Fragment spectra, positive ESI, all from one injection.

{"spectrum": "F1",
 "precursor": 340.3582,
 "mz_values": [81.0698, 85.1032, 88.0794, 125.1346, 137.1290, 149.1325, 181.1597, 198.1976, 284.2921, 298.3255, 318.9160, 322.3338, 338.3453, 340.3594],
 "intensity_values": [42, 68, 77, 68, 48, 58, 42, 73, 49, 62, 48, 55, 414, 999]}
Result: Fragments with one fitting formula: 81.0698 C6H9+. RT = 8.9 min

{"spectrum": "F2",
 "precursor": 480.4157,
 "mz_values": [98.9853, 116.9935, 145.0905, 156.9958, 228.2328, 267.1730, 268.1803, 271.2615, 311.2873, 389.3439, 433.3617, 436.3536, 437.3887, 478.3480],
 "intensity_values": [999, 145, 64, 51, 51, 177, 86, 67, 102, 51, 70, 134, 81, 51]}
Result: Best ion formula, uncertain: C26H59NO4P+. This scan alone may not settle the call. RT = 8.9 min

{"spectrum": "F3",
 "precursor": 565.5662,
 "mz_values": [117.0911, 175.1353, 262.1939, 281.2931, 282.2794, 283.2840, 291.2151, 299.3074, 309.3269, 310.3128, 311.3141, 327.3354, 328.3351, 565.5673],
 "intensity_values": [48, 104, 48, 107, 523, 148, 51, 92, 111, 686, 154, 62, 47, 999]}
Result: The ion is C36H73N2O2+. This scan alone may not settle the call. RT = 9.0 min

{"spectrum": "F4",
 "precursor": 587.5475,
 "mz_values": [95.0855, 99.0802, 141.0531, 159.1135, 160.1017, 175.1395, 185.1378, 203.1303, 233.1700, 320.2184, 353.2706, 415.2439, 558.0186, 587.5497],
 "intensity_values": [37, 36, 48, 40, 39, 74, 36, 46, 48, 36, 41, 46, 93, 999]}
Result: Best ion formula, uncertain: C36H72N2NaO2+. Another ion of the same compound would help confirm this. RT = 9.0 min

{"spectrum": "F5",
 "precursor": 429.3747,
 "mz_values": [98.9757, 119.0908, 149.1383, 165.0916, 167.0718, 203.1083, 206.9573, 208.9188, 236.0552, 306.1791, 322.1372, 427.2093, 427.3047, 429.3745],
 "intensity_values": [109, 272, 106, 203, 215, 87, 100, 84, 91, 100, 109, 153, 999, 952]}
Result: The ion is C29H49O2+. This scan alone may not settle the call. RT = 9.1 min

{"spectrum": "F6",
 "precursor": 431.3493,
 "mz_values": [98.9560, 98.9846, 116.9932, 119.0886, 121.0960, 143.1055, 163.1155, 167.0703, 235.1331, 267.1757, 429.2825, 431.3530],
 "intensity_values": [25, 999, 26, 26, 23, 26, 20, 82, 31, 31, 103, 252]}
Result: Best ion formula, uncertain: C28H47O3+. This scan alone may not settle the call. Some main peaks are unassigned, so the spectrum may be mixed. RT = 9.2 min

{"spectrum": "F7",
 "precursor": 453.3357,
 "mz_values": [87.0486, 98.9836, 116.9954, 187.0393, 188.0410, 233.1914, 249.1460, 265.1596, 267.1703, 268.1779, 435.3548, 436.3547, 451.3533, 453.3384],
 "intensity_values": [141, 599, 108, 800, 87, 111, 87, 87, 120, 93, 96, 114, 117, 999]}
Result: Best ion formula, uncertain: C30H45O3+. RT = 9.2 min

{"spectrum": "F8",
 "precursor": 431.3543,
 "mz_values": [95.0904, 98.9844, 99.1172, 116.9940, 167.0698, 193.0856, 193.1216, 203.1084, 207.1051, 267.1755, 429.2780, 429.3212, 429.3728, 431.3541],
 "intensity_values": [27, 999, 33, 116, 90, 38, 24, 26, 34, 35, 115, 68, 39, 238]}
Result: Best ion formula, uncertain: C28H47O3+. This scan alone may not settle the call. Some main peaks are unassigned, so the spectrum may be mixed. RT = 9.2 min

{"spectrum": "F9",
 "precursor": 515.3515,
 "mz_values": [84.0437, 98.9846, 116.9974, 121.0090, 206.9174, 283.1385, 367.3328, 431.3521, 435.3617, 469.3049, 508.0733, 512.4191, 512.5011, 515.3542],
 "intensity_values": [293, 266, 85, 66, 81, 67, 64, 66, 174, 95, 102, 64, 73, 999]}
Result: Fragments with one fitting formula: 84.0437 C4H6NO+. RT = 9.3 min

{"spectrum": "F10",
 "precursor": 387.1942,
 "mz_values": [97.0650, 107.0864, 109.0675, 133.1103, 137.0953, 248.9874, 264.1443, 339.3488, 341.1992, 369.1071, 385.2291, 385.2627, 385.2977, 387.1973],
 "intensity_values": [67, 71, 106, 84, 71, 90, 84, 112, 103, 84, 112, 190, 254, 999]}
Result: Fragments with one fitting formula: 97.0650 C6H9O+. RT = 9.3 min

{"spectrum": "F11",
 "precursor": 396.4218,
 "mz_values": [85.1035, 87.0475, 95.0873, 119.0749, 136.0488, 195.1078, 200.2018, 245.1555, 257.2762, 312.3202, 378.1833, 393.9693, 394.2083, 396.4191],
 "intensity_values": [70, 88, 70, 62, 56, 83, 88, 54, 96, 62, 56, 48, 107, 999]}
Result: Best ion formula, uncertain: C26H54NO+. This scan alone may not settle the call. RT = 9.4 min

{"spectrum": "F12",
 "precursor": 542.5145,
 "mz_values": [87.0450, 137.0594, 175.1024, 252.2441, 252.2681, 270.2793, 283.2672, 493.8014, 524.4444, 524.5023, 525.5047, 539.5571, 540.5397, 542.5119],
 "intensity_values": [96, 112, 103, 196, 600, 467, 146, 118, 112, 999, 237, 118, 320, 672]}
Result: Likely formula C33H67NO4 ([M+H]+, ion C33H68NO4+). Class: Sphingolipids. Confidence 0.98. RT = 9.4 min.
Fragment ions: 137.0594 C8H9O2+ | 252.2681 C17H34N+ | 270.2793 C17H36NO+ | 524.5023 C33H66NO3+ (H2O lost) | 542.5119 C33H68NO4+ precursor

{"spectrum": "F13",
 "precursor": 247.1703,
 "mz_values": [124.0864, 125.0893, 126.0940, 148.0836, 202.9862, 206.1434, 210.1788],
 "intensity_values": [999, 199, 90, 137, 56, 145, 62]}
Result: Best ion formula, uncertain: C16H23O2+. This scan alone may not settle the call. Some main peaks are unassigned, so the spectrum may be mixed. RT = 9.4 min

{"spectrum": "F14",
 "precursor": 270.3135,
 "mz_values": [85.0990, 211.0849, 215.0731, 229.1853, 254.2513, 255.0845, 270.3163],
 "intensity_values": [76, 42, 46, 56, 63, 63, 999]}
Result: Best ion formula, uncertain: C18H40N+. This scan alone may not settle the call. RT = 9.4 min

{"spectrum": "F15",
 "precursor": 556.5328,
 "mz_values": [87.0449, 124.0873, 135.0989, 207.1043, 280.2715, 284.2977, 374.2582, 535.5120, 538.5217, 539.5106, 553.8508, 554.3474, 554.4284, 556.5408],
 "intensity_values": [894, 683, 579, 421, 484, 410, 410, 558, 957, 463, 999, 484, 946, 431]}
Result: The ion is C34H70NO4+. This scan alone may not settle the call. Some main peaks are unassigned, so the spectrum may be mixed. RT = 9.5 min

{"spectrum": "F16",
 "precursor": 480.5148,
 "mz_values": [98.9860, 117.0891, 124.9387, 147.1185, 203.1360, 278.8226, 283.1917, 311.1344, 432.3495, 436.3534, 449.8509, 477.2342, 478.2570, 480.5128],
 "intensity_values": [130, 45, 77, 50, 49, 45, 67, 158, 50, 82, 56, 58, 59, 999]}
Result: Best ion formula, uncertain: C32H66NO+. This scan alone may not settle the call. RT = 9.5 min

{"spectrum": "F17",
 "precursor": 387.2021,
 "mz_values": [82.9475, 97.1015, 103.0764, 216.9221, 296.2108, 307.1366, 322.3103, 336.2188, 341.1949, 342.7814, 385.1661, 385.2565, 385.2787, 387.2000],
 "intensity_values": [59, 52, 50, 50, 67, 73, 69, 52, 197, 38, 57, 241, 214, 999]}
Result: Mass differences fit CH2O2 to 341.1949. Fragments with one fitting formula: 97.1015 C7H13+. RT = 9.6 min

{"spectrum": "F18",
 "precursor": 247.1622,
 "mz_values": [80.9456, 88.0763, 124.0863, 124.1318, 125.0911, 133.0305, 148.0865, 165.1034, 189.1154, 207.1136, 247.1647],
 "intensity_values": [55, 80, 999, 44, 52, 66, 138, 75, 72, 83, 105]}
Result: The ion at 124.0863 would be the monomer if this is a proton-bound dimer. Fragments with one fitting formula: 124.0863 C6H10N3+. RT = 9.7 min

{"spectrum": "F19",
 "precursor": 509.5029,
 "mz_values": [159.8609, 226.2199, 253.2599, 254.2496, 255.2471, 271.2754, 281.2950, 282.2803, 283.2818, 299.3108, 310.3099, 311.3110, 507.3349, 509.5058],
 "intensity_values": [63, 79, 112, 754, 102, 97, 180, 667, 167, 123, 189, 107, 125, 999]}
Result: Best ion formula, uncertain: C32H65N2O2+. This scan alone may not settle the call. RT = 9.7 min

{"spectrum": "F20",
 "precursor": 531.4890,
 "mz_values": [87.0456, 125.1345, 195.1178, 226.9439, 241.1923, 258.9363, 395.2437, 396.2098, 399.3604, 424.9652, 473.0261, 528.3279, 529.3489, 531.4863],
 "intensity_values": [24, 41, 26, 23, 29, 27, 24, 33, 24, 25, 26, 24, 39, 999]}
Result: Best ion formula, uncertain: C32H64N2NaO2+. Another ion of the same compound would help confirm this. RT = 9.7 min

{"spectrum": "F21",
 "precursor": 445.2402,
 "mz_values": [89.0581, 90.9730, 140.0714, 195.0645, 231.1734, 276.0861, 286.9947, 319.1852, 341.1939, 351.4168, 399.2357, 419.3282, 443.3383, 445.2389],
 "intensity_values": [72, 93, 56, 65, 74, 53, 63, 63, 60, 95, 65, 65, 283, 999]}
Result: Mass differences fit CH2O2 to 399.2357. RT = 9.7 min

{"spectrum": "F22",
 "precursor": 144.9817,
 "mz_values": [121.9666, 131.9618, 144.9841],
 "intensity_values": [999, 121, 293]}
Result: Reads as inorganic or metal-containing ion. Confidence 0.80. RT = 9.8 min

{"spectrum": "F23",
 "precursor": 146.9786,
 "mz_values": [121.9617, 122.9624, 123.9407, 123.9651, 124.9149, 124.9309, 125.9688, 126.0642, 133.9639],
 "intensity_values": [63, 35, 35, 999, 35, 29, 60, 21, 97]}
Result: Reads as inorganic or metal-containing ion. Confidence 0.80. RT = 9.9 min

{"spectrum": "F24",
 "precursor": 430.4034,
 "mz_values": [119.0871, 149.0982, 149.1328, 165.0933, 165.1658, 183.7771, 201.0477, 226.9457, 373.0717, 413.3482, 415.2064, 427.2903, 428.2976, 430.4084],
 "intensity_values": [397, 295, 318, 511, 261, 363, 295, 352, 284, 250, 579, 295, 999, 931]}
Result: Best ion formula, uncertain: C29H52NO+. This scan alone may not settle the call. RT = 9.9 min

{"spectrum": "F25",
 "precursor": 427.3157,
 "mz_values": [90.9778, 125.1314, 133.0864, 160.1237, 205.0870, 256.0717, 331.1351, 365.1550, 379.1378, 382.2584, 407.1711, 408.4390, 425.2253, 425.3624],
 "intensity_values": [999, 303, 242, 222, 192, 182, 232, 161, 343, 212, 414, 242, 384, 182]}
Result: Mass differences fit C2H7N to 382.2584. Fragments with one fitting formula: 125.1314 C9H17+. RT = 10.1 min

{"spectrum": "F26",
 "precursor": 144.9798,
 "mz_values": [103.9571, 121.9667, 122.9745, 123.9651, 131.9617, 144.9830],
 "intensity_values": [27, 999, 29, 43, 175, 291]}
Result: Reads as inorganic or metal-containing ion. Confidence 0.80. RT = 10.1 min

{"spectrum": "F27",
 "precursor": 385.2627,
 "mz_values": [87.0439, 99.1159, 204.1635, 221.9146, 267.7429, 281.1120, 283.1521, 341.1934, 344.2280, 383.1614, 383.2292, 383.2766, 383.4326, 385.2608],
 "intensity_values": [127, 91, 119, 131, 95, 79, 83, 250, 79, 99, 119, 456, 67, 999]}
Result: Best ion formula, uncertain: C27H33N2+. RT = 10.2 min

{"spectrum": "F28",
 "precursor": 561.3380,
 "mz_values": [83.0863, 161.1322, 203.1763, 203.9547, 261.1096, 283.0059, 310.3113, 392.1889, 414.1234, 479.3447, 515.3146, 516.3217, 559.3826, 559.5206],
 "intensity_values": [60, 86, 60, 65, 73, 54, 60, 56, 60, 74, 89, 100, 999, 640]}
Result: Fragments with one fitting formula: 161.1322 C12H17+, 83.0863 C6H11+. RT = 10.2 min

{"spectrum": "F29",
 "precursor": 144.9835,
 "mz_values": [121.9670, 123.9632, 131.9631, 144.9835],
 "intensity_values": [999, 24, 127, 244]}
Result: Best ion formula, uncertain: C5H2N2NaS+. This scan alone may not settle the call. Some main peaks are unassigned, so the spectrum may be mixed. RT = 10.3 min

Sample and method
Organism or sample type: Homo sapiens
Acquired on: maXis impact HD
Study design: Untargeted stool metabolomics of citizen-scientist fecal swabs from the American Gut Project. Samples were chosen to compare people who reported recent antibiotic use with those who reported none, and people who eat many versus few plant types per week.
Extract: 90% ethanol-water
Material: stool (fecal swab)
Method: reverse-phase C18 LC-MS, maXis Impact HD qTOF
Dataset: American Gut Phase 1 - Metabolomics
MassIVE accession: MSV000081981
